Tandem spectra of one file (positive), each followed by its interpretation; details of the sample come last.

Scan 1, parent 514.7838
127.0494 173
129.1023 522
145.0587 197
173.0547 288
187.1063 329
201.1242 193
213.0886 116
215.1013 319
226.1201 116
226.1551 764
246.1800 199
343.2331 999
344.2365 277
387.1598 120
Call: Small ions: 173.0547 C6H9N2O4+, 129.1023 C6H13N2O+, 127.0494 C5H7N2O2+. tR 223 s.

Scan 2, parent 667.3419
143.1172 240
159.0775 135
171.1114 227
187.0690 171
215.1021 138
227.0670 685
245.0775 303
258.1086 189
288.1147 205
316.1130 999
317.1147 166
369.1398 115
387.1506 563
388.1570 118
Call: No annotation. tR 206 s.

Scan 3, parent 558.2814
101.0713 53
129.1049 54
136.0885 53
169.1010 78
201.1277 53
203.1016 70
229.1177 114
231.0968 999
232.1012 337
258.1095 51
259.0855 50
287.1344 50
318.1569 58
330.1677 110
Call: Small ions: 169.1010 C13H13+, 101.0713 C4H9N2O+. tR 188 s.

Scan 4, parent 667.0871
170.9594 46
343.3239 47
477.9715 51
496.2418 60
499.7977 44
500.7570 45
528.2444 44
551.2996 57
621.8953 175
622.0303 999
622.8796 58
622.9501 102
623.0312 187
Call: Mass differences fit C2H7N to 622.0303. tR 819 s.

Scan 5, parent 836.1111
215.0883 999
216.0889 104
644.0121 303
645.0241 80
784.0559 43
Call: Best ion formula, uncertain: C24H37N7O18P3S+. tR 62 s.
Peaks:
  784.0559 C23H29N7O16P3S+ (CH8O2 lost)

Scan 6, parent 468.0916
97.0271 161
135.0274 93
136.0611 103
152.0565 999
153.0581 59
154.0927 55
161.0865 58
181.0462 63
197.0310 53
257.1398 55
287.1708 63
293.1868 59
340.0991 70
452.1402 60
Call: C17H19N5O9P+; most likely C17H18N5O9P as [M+H]+. No structure assigned. tR 149 s.
Candidates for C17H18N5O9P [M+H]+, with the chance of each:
  29% Nc1nc2c(ncn2C2OC(COP(=O)(O)Oc3ccccc3C=O)C(O)C2O)c(=O)[nH]1
  12% Nc1nc2c(ncn2C2OC(COc3ccccc3C=O)C(OP(=O)(O)O)C2O)c(=O)[nH]1
  59% not listed
Peaks:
  97.0271 C3H3N3O+•
  152.0565 C5H6N5O+
  181.0462 C4H9N2O6+
  257.1398 C14H17N4O+

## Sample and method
Species: Mus musculus
Instrument: maXis
Method: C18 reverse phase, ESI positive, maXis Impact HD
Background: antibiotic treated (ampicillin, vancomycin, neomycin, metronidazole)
Extract: methanol-water (7:3)
Health: healthy
Material: jejunum
Treatment: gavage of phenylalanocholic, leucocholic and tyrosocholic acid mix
Title: Antibiotic Mice All Tissue
Repository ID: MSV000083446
